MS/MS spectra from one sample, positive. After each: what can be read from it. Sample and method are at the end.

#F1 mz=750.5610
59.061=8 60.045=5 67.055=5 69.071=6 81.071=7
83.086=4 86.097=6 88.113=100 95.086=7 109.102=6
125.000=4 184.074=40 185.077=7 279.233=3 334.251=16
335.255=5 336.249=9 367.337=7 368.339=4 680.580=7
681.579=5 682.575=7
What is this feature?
Best ion formula, uncertain: C40H81NO9P+. A better scan would help confirm this. (p = 0.75). RT 847 s.
Peak formulas, by exact mass: m/z 367.337 C27H43+; m/z 334.251 C17H37NO3P+; m/z 184.074 C5H15NO4P+; m/z 109.102 C8H13+; m/z 95.086 C7H11+; m/z 88.113 C5H14N+; m/z 86.097 C5H12N+; m/z 83.086 C6H11+; m/z 81.071 C6H9+; m/z 69.071 C5H9+; m/z 67.055 C5H7+; m/z 60.045 C2H6NO+

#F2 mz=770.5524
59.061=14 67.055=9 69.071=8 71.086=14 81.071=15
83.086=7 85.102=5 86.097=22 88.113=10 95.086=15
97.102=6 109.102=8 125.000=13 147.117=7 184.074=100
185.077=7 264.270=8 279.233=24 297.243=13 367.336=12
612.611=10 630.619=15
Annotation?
Low-mass fragments fit 147.117 C11H15+, 109.102 C8H13+, 97.102 C7H13+, 95.086 C7H11+, 88.113 C5H14N+, 86.097 C5H12N+, 85.102 C6H13+, 83.086 C6H11+, 81.071 C6H9+, 71.086 C5H11+, 69.071 C5H9+, 67.055 C5H7+, 59.061 C2H7N2+. RT 847 s.

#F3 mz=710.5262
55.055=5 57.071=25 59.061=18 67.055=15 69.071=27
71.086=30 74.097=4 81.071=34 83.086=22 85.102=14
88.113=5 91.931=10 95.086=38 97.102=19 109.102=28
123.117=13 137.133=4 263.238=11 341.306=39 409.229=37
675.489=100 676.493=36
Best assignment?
Mass differences fit H2O + NH3 to 675.489. Low-mass fragments fit 123.117 C9H15+, 109.102 C8H13+, 97.102 C7H13+, 95.086 C7H11+, 85.102 C6H13+, 83.086 C6H11+, 81.071 C6H9+, 71.086 C5H11+, 69.071 C5H9+, 67.055 C5H7+, 59.061 C2H7N2+, 57.071 C4H9+, 55.055 C4H7+. RT 847 s.

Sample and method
Species: Homo sapiens
MS platform: Q-Exactive
Preparation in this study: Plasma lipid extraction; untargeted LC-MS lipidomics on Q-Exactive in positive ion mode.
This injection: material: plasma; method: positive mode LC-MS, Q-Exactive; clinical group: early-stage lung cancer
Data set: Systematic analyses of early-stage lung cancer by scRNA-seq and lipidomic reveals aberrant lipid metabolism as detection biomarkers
